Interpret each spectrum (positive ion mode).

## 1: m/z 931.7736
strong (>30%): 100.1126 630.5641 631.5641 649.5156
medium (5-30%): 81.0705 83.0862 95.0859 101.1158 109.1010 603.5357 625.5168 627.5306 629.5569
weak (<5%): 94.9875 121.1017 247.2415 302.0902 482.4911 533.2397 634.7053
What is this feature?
Ion formula probably C59H104NaO6+. Another ion of the same compound would help confirm this. Eluted at 31.5 min.

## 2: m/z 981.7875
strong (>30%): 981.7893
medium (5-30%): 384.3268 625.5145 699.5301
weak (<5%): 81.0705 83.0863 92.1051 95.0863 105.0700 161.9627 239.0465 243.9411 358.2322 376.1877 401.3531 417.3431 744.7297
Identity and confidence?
Composition C63H106NaO6+; not identified further. Another ion of the same compound would help confirm this. Eluted at 31.5 min.

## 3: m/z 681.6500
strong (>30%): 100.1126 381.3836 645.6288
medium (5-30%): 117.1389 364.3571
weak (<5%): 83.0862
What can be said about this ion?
Composition C42H85N2O4+; not identified further. Eluted at 31.5 min.

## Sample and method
Sample origin: Homo sapiens
MS platform: Exactive (Thermo Scientific)
Run details: treatment: untreated control; extract: chloroform/methanol; material: hepatoma cells; strain: HepG2
Project: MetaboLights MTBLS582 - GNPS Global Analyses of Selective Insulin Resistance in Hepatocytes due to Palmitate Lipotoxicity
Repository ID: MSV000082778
